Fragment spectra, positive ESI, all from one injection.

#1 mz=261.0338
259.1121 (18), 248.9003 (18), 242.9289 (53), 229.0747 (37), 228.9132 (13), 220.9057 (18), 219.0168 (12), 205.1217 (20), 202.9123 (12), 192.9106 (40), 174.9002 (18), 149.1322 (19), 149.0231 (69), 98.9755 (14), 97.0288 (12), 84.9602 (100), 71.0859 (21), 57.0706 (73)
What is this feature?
By mass alone: 149.0231 C8H5O3+. No confident formula. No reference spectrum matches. RT = 1267 s

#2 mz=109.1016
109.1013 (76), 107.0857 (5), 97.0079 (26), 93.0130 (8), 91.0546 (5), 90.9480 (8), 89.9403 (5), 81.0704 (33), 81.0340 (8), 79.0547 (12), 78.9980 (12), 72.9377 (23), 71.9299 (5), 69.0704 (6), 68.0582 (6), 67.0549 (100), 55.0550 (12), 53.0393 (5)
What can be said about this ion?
Mass differences fit C2H4 to 81.0704, C3H6 to 67.0549. Fragments: 81.0704 C6H9+, 79.0547 C6H7+, 69.0704 C5H9+, 67.0549 C5H7+, 55.0550 C4H7+, 53.0393 C4H5+. Ion formula probably C8H13+. (p = 0.70). RT = 1240 s

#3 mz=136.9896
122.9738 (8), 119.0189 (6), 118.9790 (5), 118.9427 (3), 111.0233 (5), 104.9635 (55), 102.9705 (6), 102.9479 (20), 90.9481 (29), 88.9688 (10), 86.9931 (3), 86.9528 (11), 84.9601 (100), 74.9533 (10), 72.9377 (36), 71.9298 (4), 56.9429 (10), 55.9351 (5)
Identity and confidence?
Reads as inorganic or metal-containing ion. (p = 0.80). RT = 1249 s

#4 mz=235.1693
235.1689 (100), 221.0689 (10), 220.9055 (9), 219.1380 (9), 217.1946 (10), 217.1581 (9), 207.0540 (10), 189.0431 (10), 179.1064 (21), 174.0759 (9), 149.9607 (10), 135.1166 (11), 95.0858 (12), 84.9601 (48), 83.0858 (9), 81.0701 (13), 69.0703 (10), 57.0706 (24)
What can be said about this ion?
Mass differences fit H2O to 217.1581, C4H8 to 179.1064. Main product ions: 179.1064 C11H15O2+, 135.1166 C10H15+, 95.0858 C7H11+, 81.0701 C6H9+, 69.0703 C5H9+, 57.0706 C4H9+. Ion formula C15H23O2+; adduct and structure open. RT = 1245 s

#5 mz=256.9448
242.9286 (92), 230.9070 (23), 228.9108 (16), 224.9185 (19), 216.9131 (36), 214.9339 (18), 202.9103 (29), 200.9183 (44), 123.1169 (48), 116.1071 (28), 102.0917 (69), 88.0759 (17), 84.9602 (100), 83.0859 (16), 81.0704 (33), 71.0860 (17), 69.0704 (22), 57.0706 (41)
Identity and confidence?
Mass differences fit CH4O to 224.9185, C2H2O to 214.9339. No confident formula. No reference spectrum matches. RT = 1242 s

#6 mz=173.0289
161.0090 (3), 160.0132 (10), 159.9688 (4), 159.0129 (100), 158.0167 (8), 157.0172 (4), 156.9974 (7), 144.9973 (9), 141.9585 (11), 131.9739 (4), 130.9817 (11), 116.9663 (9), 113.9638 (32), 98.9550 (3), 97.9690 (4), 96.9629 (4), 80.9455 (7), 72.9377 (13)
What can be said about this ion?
Reads as inorganic or metal-containing ion. (p = 0.80). RT = 1241 s

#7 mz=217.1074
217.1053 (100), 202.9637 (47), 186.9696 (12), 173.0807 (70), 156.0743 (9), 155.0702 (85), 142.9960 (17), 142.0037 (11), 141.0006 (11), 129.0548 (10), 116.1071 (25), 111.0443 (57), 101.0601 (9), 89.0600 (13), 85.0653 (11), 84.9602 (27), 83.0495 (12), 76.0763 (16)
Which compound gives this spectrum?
Mass differences fit C5H8O4 to 85.0653. By mass alone: 155.0702 C8H11O3+, 111.0443 C6H7O2+, 89.0600 C4H9O2+. No confident formula. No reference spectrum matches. RT = 1260 s

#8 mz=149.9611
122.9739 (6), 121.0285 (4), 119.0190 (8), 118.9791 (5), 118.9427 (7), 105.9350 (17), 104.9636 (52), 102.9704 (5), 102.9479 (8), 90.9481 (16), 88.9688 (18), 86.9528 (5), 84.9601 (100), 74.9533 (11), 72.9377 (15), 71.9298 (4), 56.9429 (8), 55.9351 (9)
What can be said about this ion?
Reads as inorganic or metal-containing ion. (p = 0.80). RT = 1263 s

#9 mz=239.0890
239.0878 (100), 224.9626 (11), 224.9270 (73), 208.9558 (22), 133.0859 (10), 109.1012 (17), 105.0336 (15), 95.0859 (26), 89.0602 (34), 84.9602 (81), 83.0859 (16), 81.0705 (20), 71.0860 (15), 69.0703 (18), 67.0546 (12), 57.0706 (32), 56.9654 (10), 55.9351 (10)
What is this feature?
Ion formula probably C10H16NaO5+. This spectrum alone may not be enough to confirm it. (p = 0.76). RT = 1246 s

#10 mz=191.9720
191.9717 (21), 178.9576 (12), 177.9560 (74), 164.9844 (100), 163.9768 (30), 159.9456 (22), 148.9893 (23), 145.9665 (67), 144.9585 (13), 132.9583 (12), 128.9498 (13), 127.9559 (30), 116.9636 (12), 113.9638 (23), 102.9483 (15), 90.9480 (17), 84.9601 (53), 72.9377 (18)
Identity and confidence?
Reads as inorganic or metal-containing ion. (p = 0.80). RT = 1247 s

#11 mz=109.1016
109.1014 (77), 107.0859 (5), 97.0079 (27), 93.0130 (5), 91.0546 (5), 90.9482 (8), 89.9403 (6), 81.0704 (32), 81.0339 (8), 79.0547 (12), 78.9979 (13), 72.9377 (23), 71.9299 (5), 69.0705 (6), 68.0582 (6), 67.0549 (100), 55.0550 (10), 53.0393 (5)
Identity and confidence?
Mass differences fit C2H4 to 81.0704, C3H6 to 67.0549. Peaks explained: 81.0704 C6H9+, 79.0547 C6H7+, 67.0549 C5H7+. Ion formula probably C8H13+. (p = 0.70). RT = 1262 s

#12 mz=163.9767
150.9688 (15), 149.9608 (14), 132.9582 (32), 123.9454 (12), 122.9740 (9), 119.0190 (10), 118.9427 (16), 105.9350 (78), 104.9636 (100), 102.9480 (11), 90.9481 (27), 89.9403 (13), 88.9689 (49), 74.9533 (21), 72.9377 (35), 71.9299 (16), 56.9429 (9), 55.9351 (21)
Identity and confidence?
Reads as inorganic or metal-containing ion. (p = 0.80). RT = 1264 s

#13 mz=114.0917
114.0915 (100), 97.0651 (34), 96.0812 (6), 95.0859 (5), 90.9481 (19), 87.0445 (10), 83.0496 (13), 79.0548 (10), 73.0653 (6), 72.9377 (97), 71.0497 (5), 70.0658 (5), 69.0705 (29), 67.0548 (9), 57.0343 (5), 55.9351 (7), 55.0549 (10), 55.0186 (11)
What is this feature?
Mass differences fit NH3 to 97.0651, CH5N to 83.0496, CH3NO to 69.0705, C3H9N to 55.0186. Ion formula C6H12NO+; adduct and structure open. RT = 1241 s

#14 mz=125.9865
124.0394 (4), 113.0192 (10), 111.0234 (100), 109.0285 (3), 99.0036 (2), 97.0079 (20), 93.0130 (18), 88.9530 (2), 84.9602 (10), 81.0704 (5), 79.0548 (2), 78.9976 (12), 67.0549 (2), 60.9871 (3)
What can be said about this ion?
Reads as calcium adduct ion (CaC3H4NO2+). (p = 0.60). RT = 1254 s

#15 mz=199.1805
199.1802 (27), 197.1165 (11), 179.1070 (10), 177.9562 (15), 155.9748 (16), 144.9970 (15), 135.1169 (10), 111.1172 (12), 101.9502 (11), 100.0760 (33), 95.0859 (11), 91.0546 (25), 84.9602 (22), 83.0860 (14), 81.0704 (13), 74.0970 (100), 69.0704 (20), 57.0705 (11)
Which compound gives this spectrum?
Ion formula probably C11H23N2O+. This spectrum alone may not be enough to confirm it. (p = 0.81). RT = 1238 s.
Structure candidates for C11H22N2O [M+H]+, most likely first: 3-cyclohexyl-1,1-diethylurea, CCN(CC)C(=O)NC1CCCCC1 0.23 | something else 0.77

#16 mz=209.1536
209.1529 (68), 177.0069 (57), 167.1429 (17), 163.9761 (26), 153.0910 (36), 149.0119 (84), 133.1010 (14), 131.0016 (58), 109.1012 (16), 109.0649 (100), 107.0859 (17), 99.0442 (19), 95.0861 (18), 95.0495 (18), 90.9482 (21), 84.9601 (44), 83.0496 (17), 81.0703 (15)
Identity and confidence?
Mass differences fit C2H2O to 167.1429, C4H8 to 153.0910. Likely formula C13H20O2 ([M+H]+, ion C13H21O2+). (p = 0.80). RT = 1248 s

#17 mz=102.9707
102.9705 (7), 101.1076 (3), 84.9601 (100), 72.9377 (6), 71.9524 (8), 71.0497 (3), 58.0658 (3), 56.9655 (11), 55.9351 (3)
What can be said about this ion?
Reads as inorganic or metal-containing ion. (p = 0.80). RT = 1264 s

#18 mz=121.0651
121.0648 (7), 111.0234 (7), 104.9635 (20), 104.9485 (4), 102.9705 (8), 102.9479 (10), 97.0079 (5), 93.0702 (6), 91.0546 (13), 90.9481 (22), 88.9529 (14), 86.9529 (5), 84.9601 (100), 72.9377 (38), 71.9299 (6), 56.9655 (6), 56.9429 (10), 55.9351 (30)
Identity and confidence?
Mass differences fit CH2O to 91.0546. Ion formula probably C8H9O+. May be an in-source fragment. Much of the strong signal is not assigned to this ion. RT = 1267 s

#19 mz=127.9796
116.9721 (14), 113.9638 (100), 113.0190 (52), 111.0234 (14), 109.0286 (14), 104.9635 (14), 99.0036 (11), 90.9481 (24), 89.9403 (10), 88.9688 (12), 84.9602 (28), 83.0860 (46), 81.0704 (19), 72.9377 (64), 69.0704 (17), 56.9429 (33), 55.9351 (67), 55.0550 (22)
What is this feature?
Reads as iron adduct ion (FeC3H6NO+). (p = 0.97). RT = 1264 s

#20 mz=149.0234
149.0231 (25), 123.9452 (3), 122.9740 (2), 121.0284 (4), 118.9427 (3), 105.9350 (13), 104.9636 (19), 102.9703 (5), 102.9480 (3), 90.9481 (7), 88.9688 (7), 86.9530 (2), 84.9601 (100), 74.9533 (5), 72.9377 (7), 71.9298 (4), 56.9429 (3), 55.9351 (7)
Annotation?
Reads as inorganic or metal-containing ion. (p = 0.80). RT = 1247 s

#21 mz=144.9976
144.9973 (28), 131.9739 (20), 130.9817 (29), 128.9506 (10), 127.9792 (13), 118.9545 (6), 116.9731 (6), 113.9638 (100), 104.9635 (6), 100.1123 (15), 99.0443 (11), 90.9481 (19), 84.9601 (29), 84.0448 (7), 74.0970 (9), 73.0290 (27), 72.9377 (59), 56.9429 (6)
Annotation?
Reads as inorganic or metal-containing ion. (p = 0.80). RT = 1249 s

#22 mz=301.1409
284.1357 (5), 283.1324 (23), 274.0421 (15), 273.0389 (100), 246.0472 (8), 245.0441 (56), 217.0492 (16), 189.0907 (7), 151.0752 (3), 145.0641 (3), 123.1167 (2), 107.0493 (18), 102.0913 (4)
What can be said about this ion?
Ion formula C16H22NaO4+; adduct and structure open. Another ion of the same compound would help confirm this. RT = 1267 s

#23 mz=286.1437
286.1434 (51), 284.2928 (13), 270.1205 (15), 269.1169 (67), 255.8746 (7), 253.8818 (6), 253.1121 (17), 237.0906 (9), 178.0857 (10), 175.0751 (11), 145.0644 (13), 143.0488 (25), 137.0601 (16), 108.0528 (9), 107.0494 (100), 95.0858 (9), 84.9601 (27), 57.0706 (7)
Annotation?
Mass differences fit NH3 to 269.1169. Assigned ions: 269.1169 C17H17O3+, 143.0488 C10H7O+, 137.0601 C8H9O2+, 107.0494 C7H7O+. Tentatively Coclaurine, COc1cc2c(cc1O)C(Cc1ccc(O)cc1)NCC2 or a related isomer (C17H19NO3, [M+H]+). Class: Isoquinolines and derivatives. (p = 0.60). RT = 1266 s.
Structure candidates for C17H19NO3 [M+H]+, most likely first: COc1cc2c(cc1O)CCNC2Cc1ccc(O)cc1 0.21 | Coclaurine, COc1cc2c(cc1O)C(Cc1ccc(O)cc1)NCC2 0.20 | something else 0.59

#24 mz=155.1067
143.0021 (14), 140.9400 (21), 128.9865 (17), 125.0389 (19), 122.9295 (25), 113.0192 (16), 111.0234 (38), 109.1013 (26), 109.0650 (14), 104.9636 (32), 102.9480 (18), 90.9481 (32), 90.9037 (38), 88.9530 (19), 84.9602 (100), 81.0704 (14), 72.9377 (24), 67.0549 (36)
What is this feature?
Mass differences fit CH2O2 to 109.1013, C2H6O to 109.0650. Likely formula C9H14O2 ([M+H]+, ion C9H15O2+). Much of the strong signal is not assigned to this ion. RT = 1241 s

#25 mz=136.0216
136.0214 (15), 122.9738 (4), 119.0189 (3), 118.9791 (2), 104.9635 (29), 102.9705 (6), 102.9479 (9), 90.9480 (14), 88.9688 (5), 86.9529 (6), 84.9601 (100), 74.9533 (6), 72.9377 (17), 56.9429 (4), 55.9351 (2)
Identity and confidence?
Reads as inorganic or metal-containing ion. (p = 0.80). RT = 1248 s

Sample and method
Source: Nelumbo nucifera
Instrument: Q Exactive
Study design: Lotus leaf (Nelumbinis Folium) was analysed by LC-MS/MS for a GNPS molecular networking workshop.
Material: leaf
Method: Q Exactive
Title: Workshop molecular network
